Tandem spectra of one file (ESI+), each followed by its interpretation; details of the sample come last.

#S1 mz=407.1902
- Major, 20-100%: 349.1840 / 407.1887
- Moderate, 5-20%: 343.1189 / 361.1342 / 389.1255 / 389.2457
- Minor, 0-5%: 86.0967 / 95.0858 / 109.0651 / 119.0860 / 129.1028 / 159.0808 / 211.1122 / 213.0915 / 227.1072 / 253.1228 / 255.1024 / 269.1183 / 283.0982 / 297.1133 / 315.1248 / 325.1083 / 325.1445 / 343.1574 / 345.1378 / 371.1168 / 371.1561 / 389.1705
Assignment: Reads as calcium adduct ion (CaC16H35N2O5S+). RT 4.1 min.

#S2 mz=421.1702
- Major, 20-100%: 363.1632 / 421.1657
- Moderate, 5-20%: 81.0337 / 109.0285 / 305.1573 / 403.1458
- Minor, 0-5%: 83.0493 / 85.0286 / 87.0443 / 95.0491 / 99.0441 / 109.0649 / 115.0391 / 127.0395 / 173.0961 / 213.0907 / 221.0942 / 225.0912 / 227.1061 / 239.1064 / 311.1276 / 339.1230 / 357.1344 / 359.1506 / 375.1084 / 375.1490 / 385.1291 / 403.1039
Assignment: Small ions: 127.0395 C6H7O3+, 115.0391 C5H7O3+, 109.0649 C7H9O+, 109.0285 C6H5O2+, 99.0441 C5H7O2+, 95.0491 C6H7O+, 87.0443 C4H7O2+, 83.0493 C5H7O+, 81.0337 C5H5O+. RT 4.2 min.

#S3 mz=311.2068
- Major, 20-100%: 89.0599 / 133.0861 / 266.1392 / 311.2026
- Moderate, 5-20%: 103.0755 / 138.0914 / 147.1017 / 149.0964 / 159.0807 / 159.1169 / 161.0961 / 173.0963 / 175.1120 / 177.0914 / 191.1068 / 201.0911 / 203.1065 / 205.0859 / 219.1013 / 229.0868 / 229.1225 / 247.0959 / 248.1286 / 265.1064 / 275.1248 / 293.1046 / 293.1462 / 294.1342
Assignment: Small ions: 147.1017 C7H15O3+, 138.0914 C8H12NO+, 133.0861 C6H13O3+, 103.0755 C5H11O2+, 89.0599 C4H9O2+. Possible markers: 133.0861 (polyethylene glycol unit), 89.0599 (polyethylene glycol unit). RT 4.4 min.

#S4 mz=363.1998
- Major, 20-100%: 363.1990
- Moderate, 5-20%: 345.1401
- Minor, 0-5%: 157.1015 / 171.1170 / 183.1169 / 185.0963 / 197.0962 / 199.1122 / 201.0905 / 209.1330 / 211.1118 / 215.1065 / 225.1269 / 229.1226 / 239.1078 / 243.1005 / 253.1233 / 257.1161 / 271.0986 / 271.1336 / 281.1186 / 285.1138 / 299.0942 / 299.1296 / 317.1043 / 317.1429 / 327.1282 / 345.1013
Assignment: Ion formula C15H32NaO8+; adduct and structure open. Another ion of the same compound would help confirm this. RT 4.4 min.

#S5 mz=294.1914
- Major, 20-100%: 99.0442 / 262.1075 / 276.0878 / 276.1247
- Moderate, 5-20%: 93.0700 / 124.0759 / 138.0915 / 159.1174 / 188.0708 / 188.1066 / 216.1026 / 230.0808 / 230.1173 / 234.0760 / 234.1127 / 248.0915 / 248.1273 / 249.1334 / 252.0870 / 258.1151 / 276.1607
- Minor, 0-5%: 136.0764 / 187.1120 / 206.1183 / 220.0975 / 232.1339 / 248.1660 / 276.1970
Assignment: Ion formula probably C13H28NO6+. Another ion of the same compound would help confirm this. RT 4.5 min.

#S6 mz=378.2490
- Major, 20-100%: 76.0397 [C2H6NO2+] / 81.0702 [C6H9+] / 85.0650 [C5H9O+] / 93.0700 [C7H9+] / 95.0856 [C7H11+] / 107.0857 [C8H11+] / 119.0856 [C9H11+] / 121.1014 [C9H13+] / 133.1013 [C10H13+] / 139.1119 [C9H15O+] / 147.1170 [C11H15+] / 189.1125 [C9H17O4+] / 203.1281 [C10H19O4+] / 213.1641 [C16H21+] / 231.1749 [C16H23O+] / 249.1853 [C16H25O2+] / 324.2174 [C18H30NO4+ loss of 3 H2O]
- Moderate, 5-20%: 79.0545 [C6H7+] / 97.1013 [C7H13+] / 105.0700 [C8H9+] / 131.0858 [C10H11+] / 135.1168 [C10H15+] / 145.1015 [C11H13+] / 171.1174 [C13H15+] / 196.1335 [C11H18NO2+] / 267.1954 [C16H27O3+] / 306.2067 [C18H28NO3+ loss of H8O4] / 360.1462
Assignment: C18H36NO7+; most likely C18H35NO7 as [M+H]+. No structure assigned. RT 4.6 min.

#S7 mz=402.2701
- Major, 20-100%: 89.0599 [C4H9O2+] / 103.0755 [C5H11O2+] / 133.0860 [C6H13O3+] / 147.1017 [C7H15O3+] / 385.2438 [C17H37O9+ loss of NH3]
- Moderate, 5-20%: 177.1125 [C8H17O4+] / 303.1256 / 321.1365 / 349.1314 / 367.1429
- Minor, 0-5%: 87.0443 / 215.1068 / 233.1198 / 243.1007 / 247.0988 / 257.1168 / 261.1148 / 275.1302 / 279.1249 / 285.1149 / 303.0895 / 307.1203 / 321.0993 / 331.1201 / 339.1099 / 339.1474 / 367.1035 / 385.1570
Assignment: [M+NH4]+ of C17H36O9; a weak lead is COCCOCCOCCOCCOCCOCCOCCOCCO or something close to it. RT 4.7 min.
Possible structures for C17H36O9 [M+NH4]+ (probability): COCCOCCOCCOCCOCCOCCOCCOCCO: 0.35 | none of these: 0.65

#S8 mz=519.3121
- Major, 20-100%: 89.0598 [C4H9O2+] / 133.0861 [C6H13O3+] / 177.1124 [C8H17O4+] / 459.2805 [C20H43O11+ loss of CH4N2O]
- Moderate, 5-20%: 87.0441 [C4H7O2+] / 88.0395 [C3H6NO2+] / 416.2587
- Minor, 0-5%: 90.0634 / 95.0493 / 107.0704 / 131.0704 / 134.0893 / 175.0969 / 221.1389 / 239.1486 / 283.1762 / 327.2024 / 353.2175 / 371.2278 / 415.2539 / 483.1664
Assignment: C21H47N2O12+; most likely C21H43NO12 as [M+NH4]+. No structure assigned. RT 4.7 min.
Possible structures for C21H43NO12 [M+NH4]+ (probability): NC(=O)OCCOCCOCCOCCOCCOCCOCCOCCOCCOCCO (in silico): 0.22 | none of these: 0.78

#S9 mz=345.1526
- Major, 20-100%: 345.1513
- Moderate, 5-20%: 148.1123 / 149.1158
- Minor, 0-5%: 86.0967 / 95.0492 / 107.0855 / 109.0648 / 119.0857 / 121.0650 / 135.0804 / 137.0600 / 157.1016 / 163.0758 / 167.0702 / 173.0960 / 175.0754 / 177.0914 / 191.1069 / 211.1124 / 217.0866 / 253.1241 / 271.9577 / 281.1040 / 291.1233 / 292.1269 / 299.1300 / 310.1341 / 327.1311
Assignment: Small ions: 157.1016 C12H13+, 148.1123 C10H14N+, 137.0600 C8H9O2+, 135.0804 C9H11O+, 121.0650 C8H9O+, 119.0857 C9H11+, 109.0648 C7H9O+, 107.0855 C8H11+, 95.0492 C6H7O+, 86.0967 C5H12N+. RT 4.7 min.

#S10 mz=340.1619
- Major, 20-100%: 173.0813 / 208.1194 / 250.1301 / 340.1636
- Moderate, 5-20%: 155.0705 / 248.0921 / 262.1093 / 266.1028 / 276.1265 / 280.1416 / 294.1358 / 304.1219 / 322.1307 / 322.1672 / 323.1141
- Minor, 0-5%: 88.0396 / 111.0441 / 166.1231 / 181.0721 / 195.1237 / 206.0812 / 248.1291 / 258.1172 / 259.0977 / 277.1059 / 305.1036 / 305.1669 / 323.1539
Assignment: Precursor loses C2H4O2 to 280.1416, C5H8O4 to 208.1194. Small ions: 173.0813 C8H13O4+, 166.1231 C10H16NO+, 155.0705 C8H11O3+, 111.0441 C6H7O2+, 88.0396 C3H6NO2+. RT 4.8 min.

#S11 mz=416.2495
- Major, 20-100%: 89.0599 [C4H9O2+] / 117.0548 [C5H9O3+] / 133.0861 [C6H13O3+]
- Moderate, 5-20%: 161.0812 [C7H13O4+] / 177.1124 [C8H17O4+] / 381.1180 / 399.2212
- Minor, 0-5%: 87.0443 / 103.0391 [C4H7O3+] / 103.0754 / 243.1017 / 271.1314 / 289.1079 / 289.1438 / 299.1281 / 307.1185 / 317.1022 / 317.1393 / 335.1125 / 335.1501 / 345.0952 / 345.1345 / 353.1236 / 363.1073 / 363.1451 / 381.1564 / 399.1296 / 416.2447 [precursor]
Assignment: [M+NH4]+ of C17H34O10; a weak lead is COC(=O)COCCOCCOCCOCCOCCOCCOCCO or something close to it. Likely class: Carboxylic acids and derivatives. RT 4.8 min.
Possible structures for C17H34O10 [M+NH4]+ (probability): COC(=O)COCCOCCOCCOCCOCCOCCOCCO: 0.38 | none of these: 0.62

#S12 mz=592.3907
- Major, 20-100%: 89.0599 [C4H9O2+] / 133.0861 [C6H13O3+]
- Moderate, 5-20%: 87.0443 [C4H7O2+] / 177.1124 [C8H17O4+] / 547.3328 [C24H51O13+ loss of C2H7N] / 592.3935 [precursor]
- Minor, 0-5%: 107.0706 / 117.0914 / 131.0707 / 175.0960 [C8H15O4+] / 221.1386 / 239.1492 / 283.1757 / 459.2830
Assignment: C26H58NO13+; most likely C26H54O13 as [M+NH4]+. No structure assigned. Likely class: Organooxygen compounds. RT 4.9 min.
Possible structures for C26H54O13 [M+NH4]+ (probability): CCOCCOCCOCCOCCOCCOCCOCCOCCOCCOCCOCCOCCO: 0.43 | OCCOCCOCCOCCOCCOCCCCOCCOCCOCCOCCOCCOCCO: 0.05 | none of these: 0.52

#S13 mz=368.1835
- Major, 20-100%: 76.0396 [C2H6NO2+] / 93.0700 [C7H9+] / 95.0856 [C7H11+] / 97.0650 [C6H9O+] / 107.0856 [C8H11+] / 119.0857 [C9H11+] / 123.0805 [C8H11O+] / 135.1169 [C10H15+] / 145.1012 [C11H13+] / 161.1326 [C12H17+] / 163.1119 [C11H15O+] / 185.1327 [C14H17+] / 196.9457 / 203.1433 [C14H19O+] / 221.1541 [C14H21O2+] / 238.1441 [C13H20NO3+] / 296.1860 [C16H26NO4+ loss of C4HNa] / 332.1595 / 333.1339 / 350.1252 / 351.1448
- Moderate, 5-20%: 79.0545 [C6H7+] / 81.0701 [C6H9+] / 105.0700 [C8H9+] / 121.1014 [C9H13+] / 151.0753 [C9H11O2+] / 287.1281 [C17H19O4+ loss of C3H8NNa] / 350.1628
Assignment: Ion formula probably C20H27NNaO4+. Another ion of the same compound would help confirm this. RT 4.9 min.

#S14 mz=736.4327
- Major, 20-100%: 87.0442 [C4H7O2+] / 89.0598 [C4H9O2+] / 99.0441 [C5H7O2+] / 133.0860 [C6H13O3+]
- Moderate, 5-20%: 83.0495 [C5H7O+] / 111.0443 [C6H7O2+] / 125.0597 [C7H9O2+] / 131.0702 [C6H11O3+] / 155.0704 [C8H11O3+] / 173.0807 [C8H13O4+] / 177.1125 [C8H17O4+]
- Minor, 0-5%: 81.0338 / 95.0493 / 107.0705 / 109.0653 / 113.0602 / 117.0908 / 129.0546 / 137.0602 / 151.0974 / 175.0974 / 195.1225 / 199.0972 [C10H15O4+] / 239.1501 / 243.1236 / 287.1483 / 331.1749 / 719.4086
Assignment: C32H66NO17+; most likely C32H62O17 as [M+NH4]+. No structure assigned. RT 5.3 min.
Possible structures for C32H62O17 [M+NH4]+ (probability): OCCOCCOCCOCCOCCOCCOCCOC1COC2C(OCCOCCOCCOCCOCCOCCO)COC12 (in silico): 0.12 | none of these: 0.88

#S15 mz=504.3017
- Major, 20-100%: 89.0598 [C4H9O2+] / 117.0547 [C5H9O3+] / 133.0860 [C6H13O3+]
- Moderate, 5-20%: 87.0442 [C4H7O2+] / 161.0813 [C7H13O4+] / 177.1125 [C8H17O4+]
- Minor, 0-5%: 86.0966 / 95.0492 / 103.0392 / 103.0755 [C5H11O2+] / 107.0705 / 109.0651 / 117.0914 / 125.0598 / 131.0706 / 147.1017 / 149.0959 / 175.0972 / 205.1059 / 213.0926 / 221.1383 / 239.1490 / 405.1563 / 451.1658 / 486.1823 / 487.2065 / 487.2778 / 504.2950
Assignment: [M+NH4]+ of C21H42O12, probably COC(=O)COCCOCCOCCOCCOCCOCCOCCOCCOCCO. Likely class: Carboxylic acids and derivatives. RT 5.3 min.
Possible structures for C21H42O12 [M+NH4]+ (probability): COC(=O)COCCOCCOCCOCCOCCOCCOCCOCCOCCO: 0.78 | none of these: 0.22

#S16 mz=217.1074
- Major, 20-100%: 111.0441 [C6H7O2+] / 129.0547 [C6H9O3+ loss of C4H8O2] / 155.0704 [C8H11O3+ loss of C2H6O2] / 173.0810 [C8H13O4+ loss of C2H4O] / 217.1073 [precursor]
- Moderate, 5-20%: 83.0493 [C5H7O+] / 89.0598 [C4H9O2+] / 101.0598 [C5H9O2+] / 127.0755 [C7H11O2+ loss of C3H6O3] / 199.0965 [C10H15O4+ loss of H2O]
- Minor, 0-5%: 83.0857 / 85.0649 / 87.0442 / 89.0234 / 111.0801 / 113.0598 / 137.0598 / 147.0654 / 171.1171
Assignment: Tentatively Lactone G (AA-DEG), O=C1CCCCC(=O)OCCOCCO1 (C10H16O5, [M+H]+). RT 5.4 min.
Possible structures for C10H16O5 [M+H]+ (probability): Lactone G (AA-DEG), O=C1CCCCC(=O)OCCOCCO1: 0.63 | none of these: 0.37

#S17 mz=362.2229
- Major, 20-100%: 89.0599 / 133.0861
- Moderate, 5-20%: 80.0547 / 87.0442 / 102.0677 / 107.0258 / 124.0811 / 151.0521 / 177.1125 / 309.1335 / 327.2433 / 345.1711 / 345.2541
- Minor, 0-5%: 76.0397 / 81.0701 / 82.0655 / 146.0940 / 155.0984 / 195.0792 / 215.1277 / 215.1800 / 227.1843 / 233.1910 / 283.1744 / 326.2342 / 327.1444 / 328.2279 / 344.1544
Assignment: Small ions: 133.0861 C6H13O3+, 89.0599 C4H9O2+, 87.0442 C4H7O2+. Possible markers: 133.0861 (polyethylene glycol unit), 89.0599 (polyethylene glycol unit). RT 5.5 min.

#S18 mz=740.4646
- Major, 20-100%: 89.0598 [C4H9O2+] / 133.0860 [C6H13O3+]
- Moderate, 5-20%: 87.0442 [C4H7O2+] / 177.1123 [C8H17O4+]
- Minor, 0-5%: 107.0704 / 117.0911 / 131.0704 [C6H11O3+] / 175.0967 / 221.1380 / 723.4387
Assignment: [M+NH4]+ of C32H66O17, probably HO-PEG16-OH, OCCOCCOCCOCCOCCOCCOCCOCCOCCOCCOCCOCCOCCOCCOCCOCCO. RT 5.5 min.
Possible structures for C32H66O17 [M+NH4]+ (probability): HO-PEG16-OH, OCCOCCOCCOCCOCCOCCOCCOCCOCCOCCOCCOCCOCCOCCOCCOCCO: 0.84 | none of these: 0.16

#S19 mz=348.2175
- Major, 20-100%: 229.1438 [C12H21O4+] / 316.1912 [C19H26NO3+ loss of CH4O] / 348.2168 [precursor]
- Moderate, 5-20%: 90.0569 / 124.1143
- Minor, 0-5%: 81.0719 / 90.0506 / 93.0719 / 95.0876 / 96.0827 / 105.0719 / 107.0876 / 121.1033 / 139.1123 / 187.1496 / 223.1707 / 244.2071 / 270.1853 / 284.1348 / 285.1341 / 295.1177 / 298.1794 / 302.1435 / 304.1914 [C18H26NO3+ loss of C2H4O] / 304.2281 / 312.2194 / 313.1285 / 330.1366
Assignment: C20H30NO4+; most likely C20H29NO4 as [M+H]+. No structure assigned. RT 5.5 min.

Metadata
Source given for the study: environmental samples
Instrument: Q Exactive
Preparation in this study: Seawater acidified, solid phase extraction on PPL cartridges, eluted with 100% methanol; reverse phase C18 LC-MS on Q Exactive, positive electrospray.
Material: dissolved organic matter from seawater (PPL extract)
Extract: solid phase extraction (PPL), methanol
Method: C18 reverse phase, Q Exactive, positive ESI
Study: Lab ETNP 2017 and 2018
